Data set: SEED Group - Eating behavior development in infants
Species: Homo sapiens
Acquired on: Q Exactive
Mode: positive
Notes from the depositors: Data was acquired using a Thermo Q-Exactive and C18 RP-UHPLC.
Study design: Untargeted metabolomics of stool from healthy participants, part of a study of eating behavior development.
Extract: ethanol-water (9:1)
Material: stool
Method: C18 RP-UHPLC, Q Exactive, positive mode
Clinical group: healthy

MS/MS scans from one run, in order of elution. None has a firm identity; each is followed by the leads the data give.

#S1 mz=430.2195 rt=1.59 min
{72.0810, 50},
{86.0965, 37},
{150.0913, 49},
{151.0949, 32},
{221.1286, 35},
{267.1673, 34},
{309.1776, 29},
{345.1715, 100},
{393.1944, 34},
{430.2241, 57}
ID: Low-mass fragments fit 86.0965 C5H12N+, 72.0810 C4H10N+. Often a marker: 86.0965 (leucine or isoleucine immonium); isomers are possible. No confident formula. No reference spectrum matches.

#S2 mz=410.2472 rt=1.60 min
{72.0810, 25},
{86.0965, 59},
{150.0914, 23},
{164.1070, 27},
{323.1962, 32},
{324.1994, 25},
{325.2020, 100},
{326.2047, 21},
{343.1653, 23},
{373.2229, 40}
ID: Low-mass fragments fit 86.0965 C5H12N+, 72.0810 C4H10N+. Often a marker: 86.0965 (leucine or isoleucine immonium); isomers are possible. No confident formula. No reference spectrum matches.

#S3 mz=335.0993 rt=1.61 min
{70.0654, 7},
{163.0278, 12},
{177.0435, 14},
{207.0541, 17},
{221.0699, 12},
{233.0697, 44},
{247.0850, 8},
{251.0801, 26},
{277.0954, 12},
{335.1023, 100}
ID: Reads as metal adduct ion. (p = 0.61)

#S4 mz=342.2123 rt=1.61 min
{87.0441, 30} = C4H7O2+,
{89.0598, 72} = C4H9O2+,
{103.0390, 100} = C4H7O3+,
{116.0705, 11},
{131.0703, 19} = C6H11O3+,
{133.0859, 35},
{150.0915, 17} = C9H12NO+,
{175.0965, 11} = C8H15O4+,
{177.1122, 13} = C8H17O4+,
{297.1539, 40} = C12H25O8+ (C2H7N lost)
ID: [M+NH4]+ of C14H28O8; a weak lead is CCOC(=O)COCCOCCOCCOCCOCCO or something close to it. (p = 0.51).
Structure candidates for C14H28O8 [M+NH4]+, most likely first: CCOC(=O)COCCOCCOCCOCCOCCO: 0.42; other: 0.58

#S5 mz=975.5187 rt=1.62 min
{86.0965, 25} = C5H12N+,
{164.1071, 16} = C10H14NO+,
{196.1331, 37} = C11H18NO2+,
{210.1124, 11} = C11H16NO3+,
{245.1859, 24} = C12H25N2O3+,
{277.1902, 9} = C16H25N2O2+,
{323.1962, 100},
{353.2073, 22},
{371.2177, 17},
{533.2711, 15}
ID: Ion formula probably C44H75N6O18+. Another ion of the same compound would help confirm this. (p = 0.59)

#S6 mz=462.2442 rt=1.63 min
{116.0706, 44} = C5H10NO2+,
{188.0917, 50} = C8H14NO4+,
{212.1280, 17} = C11H18NO3+,
{235.1441, 100} = C13H19N2O2+,
{263.1387, 75},
{265.1543, 20} = C14H21N2O3+,
{283.1646, 57} = C14H23N2O4+,
{301.1750, 16} = C14H25N2O5+,
{311.1591, 15} = C15H23N2O5+,
{378.2024, 35} = C19H28N3O5+ (CH8O4 lost)
ID: C20H36N3O9+; most likely C20H35N3O9 as [M+H]+. No structure assigned. (p = 0.88).
Structure candidates for C20H35N3O9 [M+H]+, most likely first: CC(C)CC(NC(=O)C(C)NCC(=O)C(O)C(O)C(O)CO)C(=O)N1CCCC1C(=O)O (in silico): 0.07; CCC(C)C(NC(=O)C(C)NCC(=O)C(O)C(O)C(O)CO)C(=O)N1CCCC1C(=O)O (in silico): 0.05; other: 0.88

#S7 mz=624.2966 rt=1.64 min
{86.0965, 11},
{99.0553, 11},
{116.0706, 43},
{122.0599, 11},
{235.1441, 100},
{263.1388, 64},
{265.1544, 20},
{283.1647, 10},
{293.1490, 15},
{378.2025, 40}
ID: Low-mass fragments fit 116.0706 C5H10NO2+, 99.0553 C4H7N2O+, 86.0965 C5H12N+. No confident formula. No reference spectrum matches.

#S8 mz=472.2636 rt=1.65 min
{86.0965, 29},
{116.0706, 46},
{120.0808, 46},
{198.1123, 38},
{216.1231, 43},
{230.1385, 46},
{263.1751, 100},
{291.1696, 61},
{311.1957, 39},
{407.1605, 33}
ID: Low-mass fragments fit 120.0808 C8H10N+, 116.0706 C5H10NO2+, 86.0965 C5H12N+. Often a marker: 120.0808 (phenylalanine immonium), 86.0965 (leucine or isoleucine immonium); isomers are possible. No confident formula. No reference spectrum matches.
